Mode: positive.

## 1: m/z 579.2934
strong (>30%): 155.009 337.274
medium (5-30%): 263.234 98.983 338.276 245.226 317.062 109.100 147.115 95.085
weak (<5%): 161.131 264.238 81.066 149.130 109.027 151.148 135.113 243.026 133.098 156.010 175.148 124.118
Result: Tentative composition C27H48O11P+. Class: Glycerophospholipids. Estimated probability 0.80. Elutes at 6.6 min.
Annotated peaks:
m/z 95.085 C7H11+
m/z 98.983 H4O4P+
m/z 109.027 C6H5O2+
m/z 109.100 C8H13+
m/z 147.115 C11H15+
m/z 149.130 C11H17+
m/z 151.148 C11H19+
m/z 155.009 C3H8O5P+
m/z 161.131 C12H17+
m/z 245.226 C18H29+
m/z 263.234 C18H31O+

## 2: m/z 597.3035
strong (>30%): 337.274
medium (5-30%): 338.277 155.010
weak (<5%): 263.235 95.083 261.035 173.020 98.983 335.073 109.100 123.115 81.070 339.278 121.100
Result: Ion formula C27H50O12P+; adduct and structure open. Elutes at 6.6 min.

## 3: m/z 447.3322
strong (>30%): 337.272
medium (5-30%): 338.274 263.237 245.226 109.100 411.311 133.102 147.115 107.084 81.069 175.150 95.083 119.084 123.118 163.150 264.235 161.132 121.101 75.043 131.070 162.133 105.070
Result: C24H47O7+; most likely C24H46O7 as [M+H]+. No structure assigned. Estimated probability 0.73. Elutes at 6.6 min.
Annotated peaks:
m/z 75.043 C3H7O2+
m/z 81.069 C6H9+
m/z 95.083 C7H11+
m/z 105.070 C8H9+
m/z 107.084 C8H11+
m/z 109.100 C8H13+
m/z 119.084 C9H11+
m/z 121.101 C9H13+
m/z 131.070 C6H11O3+
m/z 147.115 C11H15+
m/z 161.132 C12H17+
m/z 337.272 C21H37O3+
Candidates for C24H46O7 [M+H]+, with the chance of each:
CCCCCCC(O)CC=CCCCCCCCC(=O)OCC(O)COCC(O)CO (in silico), p=0.13
CCCCCCC(O)CC=CCCCCCCCC(=O)OCC(CO)OCC(O)CO, p=0.06
CCCCCCCCC(=CCCCCCCCC(=O)OCC(O)CO)OCC(O)CO, p=0.04
none of these, p=0.77

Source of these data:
Source given for the study: food metagenome
Mass spectrometer: maXis
Preparation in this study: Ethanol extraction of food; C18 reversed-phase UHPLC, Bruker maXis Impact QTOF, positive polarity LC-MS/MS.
Material: Coconut_candy_chocolate_covered
Method: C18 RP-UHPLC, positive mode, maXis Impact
Extract: ethanol
Study: GFOP - Food - Plate23 candy complex
Tags: Global FoodOmics, GFOP, food, candy, complex foods, metabolome
